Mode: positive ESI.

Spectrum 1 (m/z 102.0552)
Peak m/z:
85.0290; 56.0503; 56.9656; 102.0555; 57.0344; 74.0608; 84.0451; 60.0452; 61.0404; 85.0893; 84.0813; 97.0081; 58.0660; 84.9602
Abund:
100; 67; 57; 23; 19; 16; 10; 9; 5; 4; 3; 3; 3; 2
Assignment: C4H8NO2+; most likely C4H7NO2 as [M+H]+. No structure assigned. (p = 0.72). tR 1.1 min.
Possible structures for C4H7NO2 [M+H]+ (probability): Acetoacetamide, CC(=O)CC(N)=O (13%) | something else (87%)
Peak formulas, by exact mass: 56.0503: C3H6N+ loss of CH2O2 | 57.0344: C3H5O+ loss of CH3NO | 60.0452: C2H6NO+ loss of C2H2O | 74.0608: C3H8NO+ loss of CO | 84.0451: C4H6NO+ loss of H2O | 85.0290: C4H5O2+ loss of NH3 | 102.0555: C4H8NO2+ (precursor)

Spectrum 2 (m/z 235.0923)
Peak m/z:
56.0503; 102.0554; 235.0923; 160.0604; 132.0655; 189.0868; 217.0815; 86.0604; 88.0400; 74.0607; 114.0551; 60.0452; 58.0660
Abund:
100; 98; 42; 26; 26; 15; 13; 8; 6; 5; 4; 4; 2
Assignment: Likely Ethylenediaminetriacetic acid, O=C(O)CNCCN(CC(=O)O)CC(=O)O (C8H14N2O6, [M+H]+). Class: Carboxylic acids and derivatives. (p = 0.71). tR 1.1 min.
Possible structures for C8H14N2O6 [M+H]+ (probability): Ethylenediaminetriacetic acid, O=C(O)CNCCN(CC(=O)O)CC(=O)O (71%) | something else (29%)
Peak formulas, by exact mass: 56.0503: C3H6N+ | 74.0607: C3H8NO+ | 86.0604: C4H8NO+ | 88.0400: C3H6NO2+ | 102.0554: C4H8NO2+ (*CCNCC(=O)O) | 114.0551: C5H8NO2+ | 132.0655: C5H10NO3+ | 160.0604: C6H10NO4+ (*CCN(CC(=O)O)CC(=O)O) | 189.0868: C7H13N2O4+ loss of CH2O2 | 235.0923: C8H15N2O6+ (precursor)

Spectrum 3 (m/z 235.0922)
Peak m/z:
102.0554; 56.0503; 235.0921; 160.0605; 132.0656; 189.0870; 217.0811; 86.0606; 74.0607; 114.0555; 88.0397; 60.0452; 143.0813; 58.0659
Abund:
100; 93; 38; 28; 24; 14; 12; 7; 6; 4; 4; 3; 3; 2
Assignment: Likely Ethylenediaminetriacetic acid, O=C(O)CNCCN(CC(=O)O)CC(=O)O (C8H14N2O6, [M+H]+). Class: Carboxylic acids and derivatives. (p = 0.71). tR 1.4 min.
Possible structures for C8H14N2O6 [M+H]+ (probability): Ethylenediaminetriacetic acid, O=C(O)CNCCN(CC(=O)O)CC(=O)O (71%) | something else (29%)
Peak formulas, by exact mass: 56.0503: C3H6N+ | 74.0607: C3H8NO+ | 86.0606: C4H8NO+ | 102.0554: C4H8NO2+ (*CCNCC(=O)O) | 114.0555: C5H8NO2+ | 132.0656: C5H10NO3+ | 160.0605: C6H10NO4+ (*CCN(CC(=O)O)CC(=O)O) | 189.0870: C7H13N2O4+ loss of CH2O2 | 235.0921: C8H15N2O6+ (precursor)

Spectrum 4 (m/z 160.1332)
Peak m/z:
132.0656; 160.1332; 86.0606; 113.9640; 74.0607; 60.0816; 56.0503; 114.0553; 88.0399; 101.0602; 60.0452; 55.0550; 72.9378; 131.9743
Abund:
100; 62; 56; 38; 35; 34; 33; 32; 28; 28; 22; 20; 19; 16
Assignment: Ion formula C8H18NO2+; adduct and structure open. (p = 0.97). tR 1.5 min.
Peak formulas, by exact mass: 55.0550: C4H7+ | 56.0503: C3H6N+ | 60.0452: C2H6NO+ | 60.0816: C3H10N+ | 74.0607: C3H8NO+ loss of C5H10O | 86.0606: C4H8NO+ loss of C4H10O | 88.0399: C3H6NO2+ loss of C5H12 | 101.0602: C5H9O2+ loss of C3H9N | 160.1332: C8H18NO2+ (precursor)

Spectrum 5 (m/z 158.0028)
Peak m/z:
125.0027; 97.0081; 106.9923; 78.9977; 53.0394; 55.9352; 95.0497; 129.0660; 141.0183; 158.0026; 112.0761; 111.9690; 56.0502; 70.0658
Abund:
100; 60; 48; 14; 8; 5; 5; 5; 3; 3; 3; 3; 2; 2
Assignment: Low-mass fragments fit 53.0394 C4H5+. tR 1.4 min.

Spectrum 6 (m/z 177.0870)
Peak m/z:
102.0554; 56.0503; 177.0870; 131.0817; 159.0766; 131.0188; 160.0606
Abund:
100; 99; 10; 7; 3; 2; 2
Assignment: Likely Ethylenediaminediacetic acid, O=C(O)CNCCNCC(=O)O (C6H12N2O4, [M+H]+). Class: Carboxylic acids and derivatives. (p = 0.71). tR 1.2 min.
Possible structures for C6H12N2O4 [M+H]+ (probability): Ethylenediaminediacetic acid, O=C(O)CNCCNCC(=O)O (71%) | 2-[2-aminoethyl(carboxymethyl)amino]acetic acid, NCCN(CC(=O)O)CC(=O)O (11%) | something else (18%)
Peak formulas, by exact mass: 56.0503: C3H6N+ | 102.0554: C4H8NO2+ (*CCNCC(=O)O) | 131.0817: C5H11N2O2+ loss of CH2O2 | 177.0870: C6H13N2O4+ (precursor)

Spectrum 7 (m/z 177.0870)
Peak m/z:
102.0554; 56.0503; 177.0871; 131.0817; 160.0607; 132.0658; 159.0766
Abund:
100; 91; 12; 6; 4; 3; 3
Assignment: Likely Ethylenediaminediacetic acid, O=C(O)CNCCNCC(=O)O (C6H12N2O4, [M+H]+). Class: Carboxylic acids and derivatives. (p = 0.72). tR 1.1 min.
Possible structures for C6H12N2O4 [M+H]+ (probability): Ethylenediaminediacetic acid, O=C(O)CNCCNCC(=O)O (72%) | 2-[2-aminoethyl(carboxymethyl)amino]acetic acid, NCCN(CC(=O)O)CC(=O)O (11%) | something else (17%)
Peak formulas, by exact mass: 56.0503: C3H6N+ | 102.0554: C4H8NO2+ (*CCNCC(=O)O) | 131.0817: C5H11N2O2+ loss of CH2O2 | 160.0607: C6H10NO4+ loss of NH3 | 177.0871: C6H13N2O4+ (precursor)

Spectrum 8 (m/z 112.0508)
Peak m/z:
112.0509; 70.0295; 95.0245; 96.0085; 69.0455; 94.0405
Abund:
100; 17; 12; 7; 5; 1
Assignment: Likely Isocytosine, Nc1nc(=O)cc[nH]1 (C4H5N3O, [M+H]+). Class: Diazines. (p = 0.71). tR 1.2 min.
Possible structures for C4H5N3O [M+H]+ (probability): Isocytosine, Nc1nc(=O)cc[nH]1 (71%) | 4-amino-5H-pyrimidin-2-one, NC1=NC(=O)N=CC1 (8%) | something else (21%)
Peak formulas, by exact mass: 69.0455: C3H5N2+ loss of HNCO | 70.0295: C3H4NO+ loss of CH2N2 | 94.0405: C4H4N3+ loss of H2O | 95.0245: C4H3N2O+ loss of NH3 | 112.0509: C4H6N3O+ (precursor)

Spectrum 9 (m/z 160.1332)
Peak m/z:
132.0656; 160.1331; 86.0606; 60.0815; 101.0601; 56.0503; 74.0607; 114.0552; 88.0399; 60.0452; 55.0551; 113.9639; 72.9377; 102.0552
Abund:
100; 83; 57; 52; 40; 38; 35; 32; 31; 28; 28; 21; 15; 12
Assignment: Ion formula C8H18NO2+; adduct and structure open. (p = 0.97). tR 1.4 min.
Peak formulas, by exact mass: 55.0551: C4H7+ | 56.0503: C3H6N+ | 60.0452: C2H6NO+ | 60.0815: C3H10N+ | 74.0607: C3H8NO+ loss of C5H10O | 86.0606: C4H8NO+ loss of C4H10O | 88.0399: C3H6NO2+ loss of C5H12 | 101.0601: C5H9O2+ loss of C3H9N | 102.0552: C4H8NO2+ loss of C4H10 | 160.1331: C8H18NO2+ (precursor)

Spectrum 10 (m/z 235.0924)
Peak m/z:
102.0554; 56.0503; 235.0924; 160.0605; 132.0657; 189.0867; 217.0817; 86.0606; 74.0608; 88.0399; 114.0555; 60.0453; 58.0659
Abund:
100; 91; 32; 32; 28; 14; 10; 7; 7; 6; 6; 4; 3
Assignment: Likely Ethylenediaminetriacetic acid, O=C(O)CNCCN(CC(=O)O)CC(=O)O (C8H14N2O6, [M+H]+). Class: Carboxylic acids and derivatives. (p = 0.71). tR 1.0 min.
Possible structures for C8H14N2O6 [M+H]+ (probability): Ethylenediaminetriacetic acid, O=C(O)CNCCN(CC(=O)O)CC(=O)O (71%) | something else (29%)
Peak formulas, by exact mass: 56.0503: C3H6N+ | 74.0608: C3H8NO+ | 86.0606: C4H8NO+ | 88.0399: C3H6NO2+ | 102.0554: C4H8NO2+ (*CCNCC(=O)O) | 114.0555: C5H8NO2+ | 132.0657: C5H10NO3+ | 160.0605: C6H10NO4+ (*CCN(CC(=O)O)CC(=O)O) | 235.0924: C8H15N2O6+ (precursor)

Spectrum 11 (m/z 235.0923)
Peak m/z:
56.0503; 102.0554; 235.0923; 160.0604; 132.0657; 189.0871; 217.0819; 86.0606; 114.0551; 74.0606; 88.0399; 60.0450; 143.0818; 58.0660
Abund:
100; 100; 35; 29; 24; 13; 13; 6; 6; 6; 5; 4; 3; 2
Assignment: Likely Ethylenediaminetriacetic acid, O=C(O)CNCCN(CC(=O)O)CC(=O)O (C8H14N2O6, [M+H]+). Class: Carboxylic acids and derivatives. (p = 0.71). tR 1.2 min.
Possible structures for C8H14N2O6 [M+H]+ (probability): Ethylenediaminetriacetic acid, O=C(O)CNCCN(CC(=O)O)CC(=O)O (71%) | something else (29%)
Peak formulas, by exact mass: 56.0503: C3H6N+ | 60.0450: C2H6NO+ | 74.0606: C3H8NO+ | 86.0606: C4H8NO+ | 88.0399: C3H6NO2+ | 102.0554: C4H8NO2+ (*CCNCC(=O)O) | 114.0551: C5H8NO2+ | 132.0657: C5H10NO3+ | 160.0604: C6H10NO4+ (*CCN(CC(=O)O)CC(=O)O) | 189.0871: C7H13N2O4+ loss of CH2O2 | 217.0819: C8H13N2O5+ loss of H2O | 235.0923: C8H15N2O6+ (precursor)

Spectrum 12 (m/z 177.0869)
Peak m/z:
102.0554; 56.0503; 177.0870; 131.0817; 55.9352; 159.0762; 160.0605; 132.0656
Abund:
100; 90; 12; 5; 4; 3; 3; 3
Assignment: Likely Ethylenediaminediacetic acid, O=C(O)CNCCNCC(=O)O (C6H12N2O4, [M+H]+). Class: Carboxylic acids and derivatives. (p = 0.71). tR 1.5 min.
Possible structures for C6H12N2O4 [M+H]+ (probability): Ethylenediaminediacetic acid, O=C(O)CNCCNCC(=O)O (71%) | 2-[2-aminoethyl(carboxymethyl)amino]acetic acid, NCCN(CC(=O)O)CC(=O)O (11%) | something else (18%)
Peak formulas, by exact mass: 56.0503: C3H6N+ | 102.0554: C4H8NO2+ (*CCNCC(=O)O) | 131.0817: C5H11N2O2+ loss of CH2O2 | 177.0870: C6H13N2O4+ (precursor)

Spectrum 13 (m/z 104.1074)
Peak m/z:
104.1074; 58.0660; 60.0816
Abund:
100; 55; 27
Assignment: Ion formula C5H14NO+; adduct and structure open. Class: Organonitrogen compounds. A better scan would help confirm this. (p = 0.93). tR 1.1 min.
Peak formulas, by exact mass: 58.0660: C3H8N+ loss of C2H6O | 60.0816: C3H10N+ loss of C2H4O | 104.1074: C5H14NO+ (precursor)

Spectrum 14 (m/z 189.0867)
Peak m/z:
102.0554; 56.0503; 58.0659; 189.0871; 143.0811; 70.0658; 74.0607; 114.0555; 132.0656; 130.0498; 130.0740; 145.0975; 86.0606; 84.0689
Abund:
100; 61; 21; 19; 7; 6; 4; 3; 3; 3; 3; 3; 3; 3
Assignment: Tentatively 2-[3-(carboxymethyl)imidazolidin-1-yl]acetic acid, O=C(O)CN1CCN(CC(=O)O)C1 (C7H12N2O4, [M+H]+). Class: Carboxylic acids and derivatives. (p = 0.63). tR 1.4 min.
Possible structures for C7H12N2O4 [M+H]+ (probability): 2-[3-(carboxymethyl)imidazolidin-1-yl]acetic acid, O=C(O)CN1CCN(CC(=O)O)C1 (63%) | something else (37%)
Peak formulas, by exact mass: 56.0503: C3H6N+ | 58.0659: C3H8N+ | 70.0658: C4H8N+ | 102.0554: C4H8NO2+ loss of C3H5NO2 | 143.0811: C6H11N2O2+ loss of CH2O2 | 189.0871: C7H13N2O4+ (precursor)

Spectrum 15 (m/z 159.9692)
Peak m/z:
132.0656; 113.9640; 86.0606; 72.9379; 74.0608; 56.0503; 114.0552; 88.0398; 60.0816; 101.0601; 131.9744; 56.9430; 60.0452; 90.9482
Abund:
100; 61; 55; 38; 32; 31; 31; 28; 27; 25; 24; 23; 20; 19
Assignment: Reads as inorganic or metal-containing ion. (p = 0.80). tR 1.5 min.

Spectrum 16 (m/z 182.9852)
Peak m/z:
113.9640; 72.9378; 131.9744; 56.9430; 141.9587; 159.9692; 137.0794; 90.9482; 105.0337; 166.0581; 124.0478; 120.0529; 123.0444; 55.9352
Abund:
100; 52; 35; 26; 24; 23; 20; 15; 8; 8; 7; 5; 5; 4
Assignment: Reads as inorganic or metal-containing ion. (p = 0.80). tR 1.6 min.

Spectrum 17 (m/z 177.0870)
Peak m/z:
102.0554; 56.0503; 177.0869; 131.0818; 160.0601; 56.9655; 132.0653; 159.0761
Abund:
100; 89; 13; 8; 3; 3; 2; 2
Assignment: Likely Ethylenediaminediacetic acid, O=C(O)CNCCNCC(=O)O (C6H12N2O4, [M+H]+). Class: Carboxylic acids and derivatives. (p = 0.72). tR 1.3 min.
Possible structures for C6H12N2O4 [M+H]+ (probability): Ethylenediaminediacetic acid, O=C(O)CNCCNCC(=O)O (72%) | 2-[2-aminoethyl(carboxymethyl)amino]acetic acid, NCCN(CC(=O)O)CC(=O)O (11%) | something else (17%)
Peak formulas, by exact mass: 56.0503: C3H6N+ | 102.0554: C4H8NO2+ (*CCNCC(=O)O) | 131.0818: C5H11N2O2+ loss of CH2O2 | 177.0869: C6H13N2O4+ (precursor)

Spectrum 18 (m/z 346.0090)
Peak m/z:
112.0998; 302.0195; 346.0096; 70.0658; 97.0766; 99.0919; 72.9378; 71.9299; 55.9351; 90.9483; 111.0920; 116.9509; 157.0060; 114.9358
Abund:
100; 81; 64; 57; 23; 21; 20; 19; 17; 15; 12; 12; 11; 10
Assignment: Reads as iron adduct ion (FeC10H14N2O8+). (p = 0.67). tR 1.5 min.

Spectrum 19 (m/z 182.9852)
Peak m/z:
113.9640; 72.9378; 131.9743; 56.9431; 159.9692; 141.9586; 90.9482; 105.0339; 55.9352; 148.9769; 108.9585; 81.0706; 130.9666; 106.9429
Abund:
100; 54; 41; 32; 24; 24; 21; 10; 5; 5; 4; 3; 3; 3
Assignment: Reads as inorganic or metal-containing ion. (p = 0.80). tR 1.4 min.

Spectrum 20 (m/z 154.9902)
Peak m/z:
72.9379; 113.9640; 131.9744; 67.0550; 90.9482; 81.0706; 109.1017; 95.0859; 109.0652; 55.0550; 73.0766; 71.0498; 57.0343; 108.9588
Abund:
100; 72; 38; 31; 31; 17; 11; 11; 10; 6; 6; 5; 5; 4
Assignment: Reads as iron adduct ion (FeC4H7N2O+). (p = 0.95). tR 1.5 min.

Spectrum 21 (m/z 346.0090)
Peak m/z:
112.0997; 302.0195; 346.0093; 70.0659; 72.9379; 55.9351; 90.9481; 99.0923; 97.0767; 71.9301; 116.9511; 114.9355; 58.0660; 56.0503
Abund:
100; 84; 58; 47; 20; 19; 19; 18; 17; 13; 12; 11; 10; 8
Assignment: Reads as iron adduct ion (FeC10H14N2O8+). (p = 0.67). tR 1.3 min.

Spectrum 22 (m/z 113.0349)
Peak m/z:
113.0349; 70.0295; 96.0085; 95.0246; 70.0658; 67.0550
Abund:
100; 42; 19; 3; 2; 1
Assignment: Likely Uracil, O=c1cc[nH]c(=O)[nH]1 (C4H4N2O2, [M+H]+). Class: Diazines. (p = 0.81). tR 1.2 min.
Possible structures for C4H4N2O2 [M+H]+ (probability): Uracil, O=c1cc[nH]c(=O)[nH]1 (81%) | something else (19%)
Peak formulas, by exact mass: 70.0295: C3H4NO+ loss of HNCO | 95.0246: C4H3N2O+ loss of H2O | 96.0085: C4H2NO2+ loss of NH3 | 113.0349: C4H5N2O2+ (precursor)

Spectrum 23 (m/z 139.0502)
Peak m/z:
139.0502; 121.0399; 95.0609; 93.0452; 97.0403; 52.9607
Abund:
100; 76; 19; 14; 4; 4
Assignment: Likely Urocanic acid, O=C(O)C=Cc1cnc[nH]1 (C6H6N2O2, [M+H]+). Class: Azoles. (p = 0.81). tR 1.2 min.
Possible structures for C6H6N2O2 [M+H]+ (probability): Urocanic acid, O=C(O)C=Cc1cnc[nH]1 (81%) | something else (19%)
Peak formulas, by exact mass: 93.0452: C5H5N2+ loss of CH2O2 | 95.0609: C5H7N2+ loss of CO2 | 97.0403: C4H5N2O+ loss of C2H2O | 121.0399: C6H5N2O+ loss of H2O | 139.0502: C6H7N2O2+ (precursor)

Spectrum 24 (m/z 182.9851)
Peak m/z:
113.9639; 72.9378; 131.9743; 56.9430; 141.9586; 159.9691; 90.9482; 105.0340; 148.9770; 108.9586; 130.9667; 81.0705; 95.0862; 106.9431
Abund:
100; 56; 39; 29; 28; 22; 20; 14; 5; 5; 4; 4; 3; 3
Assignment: Reads as inorganic or metal-containing ion. (p = 0.80). tR 1.3 min.

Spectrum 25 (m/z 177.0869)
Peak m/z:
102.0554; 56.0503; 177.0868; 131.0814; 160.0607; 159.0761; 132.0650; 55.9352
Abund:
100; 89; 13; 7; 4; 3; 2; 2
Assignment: Likely Ethylenediaminediacetic acid, O=C(O)CNCCNCC(=O)O (C6H12N2O4, [M+H]+). Class: Carboxylic acids and derivatives. (p = 0.71). tR 1.4 min.
Possible structures for C6H12N2O4 [M+H]+ (probability): Ethylenediaminediacetic acid, O=C(O)CNCCNCC(=O)O (71%) | 2-[2-aminoethyl(carboxymethyl)amino]acetic acid, NCCN(CC(=O)O)CC(=O)O (11%) | something else (18%)
Peak formulas, by exact mass: 56.0503: C3H6N+ | 102.0554: C4H8NO2+ (*CCNCC(=O)O) | 131.0814: C5H11N2O2+ loss of CH2O2 | 160.0607: C6H10NO4+ loss of NH3 | 177.0868: C6H13N2O4+ (precursor)

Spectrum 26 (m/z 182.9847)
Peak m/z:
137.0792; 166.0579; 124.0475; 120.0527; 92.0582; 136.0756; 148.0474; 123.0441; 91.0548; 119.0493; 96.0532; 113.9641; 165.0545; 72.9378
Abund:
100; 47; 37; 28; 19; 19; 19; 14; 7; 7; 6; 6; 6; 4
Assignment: Reads as inorganic or metal-containing ion. A better scan would help confirm this. (p = 0.74). tR 1.5 min.

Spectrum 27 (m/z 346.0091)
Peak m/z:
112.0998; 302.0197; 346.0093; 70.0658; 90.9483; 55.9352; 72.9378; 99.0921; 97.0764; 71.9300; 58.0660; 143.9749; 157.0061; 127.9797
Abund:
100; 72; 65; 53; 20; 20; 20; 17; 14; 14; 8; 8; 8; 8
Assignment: Reads as iron adduct ion (FeC10H14N2O8+). (p = 0.67). tR 1.1 min.

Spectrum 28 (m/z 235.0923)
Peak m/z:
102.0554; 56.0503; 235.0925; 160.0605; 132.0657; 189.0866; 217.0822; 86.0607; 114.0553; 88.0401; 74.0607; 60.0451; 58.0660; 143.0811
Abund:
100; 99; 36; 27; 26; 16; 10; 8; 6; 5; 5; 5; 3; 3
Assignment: Likely Ethylenediaminetriacetic acid, O=C(O)CNCCN(CC(=O)O)CC(=O)O (C8H14N2O6, [M+H]+). Class: Carboxylic acids and derivatives. (p = 0.71). tR 1.3 min.
Possible structures for C8H14N2O6 [M+H]+ (probability): Ethylenediaminetriacetic acid, O=C(O)CNCCN(CC(=O)O)CC(=O)O (71%) | something else (29%)
Peak formulas, by exact mass: 56.0503: C3H6N+ | 60.0451: C2H6NO+ | 74.0607: C3H8NO+ | 86.0607: C4H8NO+ | 88.0401: C3H6NO2+ | 102.0554: C4H8NO2+ (*CCNCC(=O)O) | 114.0553: C5H8NO2+ | 132.0657: C5H10NO3+ | 160.0605: C6H10NO4+ (*CCN(CC(=O)O)CC(=O)O) | 217.0822: C8H13N2O5+ loss of H2O | 235.0925: C8H15N2O6+ (precursor)

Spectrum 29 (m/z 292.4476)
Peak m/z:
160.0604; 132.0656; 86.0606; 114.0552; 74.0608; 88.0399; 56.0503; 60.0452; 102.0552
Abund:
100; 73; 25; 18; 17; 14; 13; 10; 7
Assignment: Low-mass fragments fit 88.0399 C3H6NO2+, 86.0606 C4H8NO+, 74.0608 C3H8NO+, 60.0452 C2H6NO+, 56.0503 C3H6N+. tR 1.1 min.

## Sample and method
Organism or sample type: Mus musculus domesticus
Mass spectrometer: Q Exactive
This injection: material: serum
Study: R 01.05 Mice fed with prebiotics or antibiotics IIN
